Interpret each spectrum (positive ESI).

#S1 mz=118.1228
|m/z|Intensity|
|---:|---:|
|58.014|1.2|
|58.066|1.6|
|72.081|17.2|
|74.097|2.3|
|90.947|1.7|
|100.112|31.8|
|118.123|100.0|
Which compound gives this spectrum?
Likely N,N-Diethylethanolamine, CCN(CC)CCO (C6H15NO, [M+H]+). Likely class: Organonitrogen compounds. Retention 6.7 min.
Structure candidates for C6H15NO [M+H]+, most likely first: N,N-Diethylethanolamine, CCN(CC)CCO 89% | none of these 11%
Fragment ions: 58.066: C3H8N+ | 72.081: C4H10N+ | 74.097: C4H12N+ | 100.112: C6H14N+ | 118.123: C6H16NO+ precursor

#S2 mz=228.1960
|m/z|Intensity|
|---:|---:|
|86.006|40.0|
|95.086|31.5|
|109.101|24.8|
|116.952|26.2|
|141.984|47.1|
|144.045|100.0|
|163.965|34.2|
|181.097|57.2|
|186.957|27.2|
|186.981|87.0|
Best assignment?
Composition C13H26NO2+; not identified further. Some main peaks are unassigned, so the spectrum may be mixed. Retention 6.2 min.

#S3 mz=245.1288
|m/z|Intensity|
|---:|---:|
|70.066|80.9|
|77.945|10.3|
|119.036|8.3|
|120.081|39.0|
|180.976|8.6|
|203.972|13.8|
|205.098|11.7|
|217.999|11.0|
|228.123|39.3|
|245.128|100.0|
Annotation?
[M+H]+ of C14H16N2O2; a weak lead is cyclo(L-Phe-D-Pro), O=C1NC(Cc2ccccc2)C(=O)N2CCCC12 or something close to it. Likely class: Carboxylic acids and derivatives. Retention 7.1 min.
Structure candidates for C14H16N2O2 [M+H]+, most likely first: cyclo(L-Phe-D-Pro), O=C1NC(Cc2ccccc2)C(=O)N2CCCC12 39% | none of these 61%
Fragment ions: 70.066: C4H8N+ | 120.081: C8H10N+ | 205.098: C11H13N2O2+ | 245.128: C14H17N2O2+ precursor

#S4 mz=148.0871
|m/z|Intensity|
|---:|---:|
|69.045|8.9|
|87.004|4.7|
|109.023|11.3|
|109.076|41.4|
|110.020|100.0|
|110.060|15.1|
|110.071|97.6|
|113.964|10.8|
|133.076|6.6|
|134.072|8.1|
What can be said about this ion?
Ion C8H10N3+, likely [M+H]+ of C8H9N3; structure open. Retention 6.9 min.
Fragment ions: 69.045: C3H5N2+ | 109.076: C6H9N2+ | 110.071: C5H8N3+ | 134.072: C7H8N3+

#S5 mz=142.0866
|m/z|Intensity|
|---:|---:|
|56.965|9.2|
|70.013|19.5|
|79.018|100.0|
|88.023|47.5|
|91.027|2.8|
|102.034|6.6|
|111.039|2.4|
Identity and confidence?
Unassigned. Retention 8.0 min.

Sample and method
Sample origin: Staphylococcus aureus
Mass spectrometer: Q Exactive
Preparation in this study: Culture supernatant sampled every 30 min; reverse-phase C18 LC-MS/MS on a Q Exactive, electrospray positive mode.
Study design: Exometabolomics of Staphylococcus aureus USA300 grown in two media, RPMI with 10% LB and cation-adjusted Mueller-Hinton broth.
Medium: RPMI + 10% LB
Strain: USA300
Material: culture supernatant
Time: 190 min
Method: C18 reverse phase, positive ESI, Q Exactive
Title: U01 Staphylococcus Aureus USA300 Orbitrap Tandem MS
